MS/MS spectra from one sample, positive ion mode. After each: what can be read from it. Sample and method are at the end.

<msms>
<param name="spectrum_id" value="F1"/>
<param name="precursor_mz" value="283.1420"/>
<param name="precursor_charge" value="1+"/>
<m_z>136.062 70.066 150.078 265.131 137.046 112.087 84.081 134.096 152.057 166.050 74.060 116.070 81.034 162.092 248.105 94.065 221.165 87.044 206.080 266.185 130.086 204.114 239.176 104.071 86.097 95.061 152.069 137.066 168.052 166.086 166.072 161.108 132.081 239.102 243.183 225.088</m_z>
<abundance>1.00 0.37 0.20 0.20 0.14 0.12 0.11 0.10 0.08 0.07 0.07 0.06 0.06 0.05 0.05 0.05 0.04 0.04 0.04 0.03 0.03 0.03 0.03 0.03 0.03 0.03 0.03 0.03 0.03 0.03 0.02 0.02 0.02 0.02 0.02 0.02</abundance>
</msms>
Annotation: Ion formula C15H20N2NaO2+; adduct and structure open. This ion alone may not settle the call. Observed at 26 s.

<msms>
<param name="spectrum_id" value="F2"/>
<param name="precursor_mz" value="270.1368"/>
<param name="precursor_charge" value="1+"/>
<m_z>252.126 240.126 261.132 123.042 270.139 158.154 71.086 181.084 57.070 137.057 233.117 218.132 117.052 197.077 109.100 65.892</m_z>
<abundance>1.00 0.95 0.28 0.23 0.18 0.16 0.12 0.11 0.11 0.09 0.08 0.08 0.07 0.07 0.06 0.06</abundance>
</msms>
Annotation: Mass differences fit H2O to 252.126, CH2O to 240.126. Low-mass fragments fit 158.154 C9H20NO+, 71.086 C5H11+. Formula candidates: C13H21ClN3O+, score 0.40. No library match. Observed at 463 s.

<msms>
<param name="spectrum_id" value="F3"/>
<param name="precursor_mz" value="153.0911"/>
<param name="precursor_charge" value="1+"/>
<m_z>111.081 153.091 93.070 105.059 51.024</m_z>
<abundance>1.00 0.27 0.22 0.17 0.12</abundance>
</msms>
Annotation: Ion C9H13O2+, likely [M+H]+ of C9H12O2; structure open. Observed at 688 s.
Peak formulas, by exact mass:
51.024 = C4H3+
93.070 = C7H9+
111.081 = C7H11O+
153.091 = C9H13O2+ (precursor)
Candidates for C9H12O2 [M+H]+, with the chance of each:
CC1C(=O)C(C)C2C=CC1O2 35%
1-[(1S,2S)-2-ethenylcyclopropyl]ethenyl acetate, C=CC1CC1C(=C)OC(C)=O 3%
something else 62%

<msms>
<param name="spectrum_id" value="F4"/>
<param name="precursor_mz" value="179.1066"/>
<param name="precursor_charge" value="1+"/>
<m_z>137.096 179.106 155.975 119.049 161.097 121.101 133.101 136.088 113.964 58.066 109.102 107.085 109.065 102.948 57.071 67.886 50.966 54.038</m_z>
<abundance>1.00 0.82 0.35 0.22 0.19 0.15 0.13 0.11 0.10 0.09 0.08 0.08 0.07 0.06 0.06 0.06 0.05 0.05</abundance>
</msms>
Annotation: Ion C11H15O2+, likely [M+H]+ of C11H14O2; structure open. Observed at 524 s.
Peak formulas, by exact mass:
57.071 = C4H9+
107.085 = C8H11+
109.065 = C7H9O+
109.102 = C8H13+
119.049 = C8H7O+
121.101 = C9H13+
133.101 = C10H13+
136.088 = C9H12O+•
137.096 = C9H13O+
161.097 = C11H13O+
179.106 = C11H15O2+ (precursor)

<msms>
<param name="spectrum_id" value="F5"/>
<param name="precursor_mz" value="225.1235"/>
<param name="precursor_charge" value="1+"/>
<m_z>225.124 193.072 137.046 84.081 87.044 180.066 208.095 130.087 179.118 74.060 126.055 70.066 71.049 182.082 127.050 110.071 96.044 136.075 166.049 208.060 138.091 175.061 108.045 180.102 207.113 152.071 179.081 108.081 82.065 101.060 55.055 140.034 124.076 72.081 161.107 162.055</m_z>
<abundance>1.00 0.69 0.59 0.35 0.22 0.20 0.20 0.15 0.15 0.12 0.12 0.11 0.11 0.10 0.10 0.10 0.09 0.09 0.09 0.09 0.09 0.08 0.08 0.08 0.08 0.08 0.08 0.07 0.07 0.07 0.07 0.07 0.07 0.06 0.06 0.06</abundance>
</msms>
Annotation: Ion formula probably C11H17N2O3+. Observed at 26 s.
Peak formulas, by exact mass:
55.055 = C4H7+
70.066 = C4H8N+
71.049 = C4H7O+
72.081 = C4H10N+
74.060 = C3H8NO+
82.065 = C5H8N+
84.081 = C5H10N+
87.044 = C4H7O2+
96.044 = C5H6NO+
101.060 = C5H9O2+
108.045 = C6H6NO+
108.081 = C7H10N+
124.076 = C7H10NO+
126.055 = C6H8NO2+
127.050 = C5H7N2O2+
130.087 = C6H12NO2+
136.075 = C8H10NO+
138.091 = C8H12NO+
140.034 = C6H6NO3+
152.071 = C8H10NO2+
161.107 = C10H13N2+
162.055 = C9H8NO2+
179.118 = C10H15N2O+
180.066 = C9H10NO3+
180.102 = C10H14NO2+
182.082 = C9H12NO3+
207.113 = C11H15N2O2+
225.124 = C11H17N2O3+ (precursor)

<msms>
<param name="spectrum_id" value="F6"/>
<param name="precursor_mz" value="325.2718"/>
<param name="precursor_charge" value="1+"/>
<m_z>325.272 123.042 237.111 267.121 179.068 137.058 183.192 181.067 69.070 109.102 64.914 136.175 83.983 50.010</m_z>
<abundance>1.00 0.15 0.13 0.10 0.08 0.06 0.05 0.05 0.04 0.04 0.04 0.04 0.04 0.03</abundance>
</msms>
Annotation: Low-mass fragments fit 109.102 C8H13+, 69.070 C5H9+. No confident formula. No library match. Observed at 399 s.

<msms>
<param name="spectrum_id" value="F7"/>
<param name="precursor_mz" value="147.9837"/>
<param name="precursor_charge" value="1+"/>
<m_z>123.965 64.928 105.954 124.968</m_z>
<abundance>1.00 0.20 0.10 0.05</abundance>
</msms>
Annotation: Likely inorganic or metal-containing ion. Observed at 704 s.

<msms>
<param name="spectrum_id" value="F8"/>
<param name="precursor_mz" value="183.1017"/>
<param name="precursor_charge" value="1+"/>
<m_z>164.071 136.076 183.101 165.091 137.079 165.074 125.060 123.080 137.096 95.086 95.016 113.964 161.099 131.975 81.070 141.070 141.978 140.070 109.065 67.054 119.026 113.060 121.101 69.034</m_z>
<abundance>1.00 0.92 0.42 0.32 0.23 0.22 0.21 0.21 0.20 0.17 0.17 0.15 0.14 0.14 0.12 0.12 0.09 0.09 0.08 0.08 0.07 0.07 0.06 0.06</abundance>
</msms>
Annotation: Ion formula probably C10H15O3+. Some main peaks are unassigned, so the spectrum may be mixed. Observed at 206 s.

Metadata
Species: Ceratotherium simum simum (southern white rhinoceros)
Acquired on: Q Exactive
Study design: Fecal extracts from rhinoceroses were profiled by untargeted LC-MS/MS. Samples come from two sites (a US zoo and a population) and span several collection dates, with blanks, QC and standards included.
Latitude and longitude as deposited: 32.88 N, 117.23 W
Health: healthy
Material: feces
Sex: female
Method: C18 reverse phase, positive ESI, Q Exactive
Extract: methanol-water (1:1)
Setting: zoo
Data set: SD Zoo - Rhino fecal samples 2019
MassIVE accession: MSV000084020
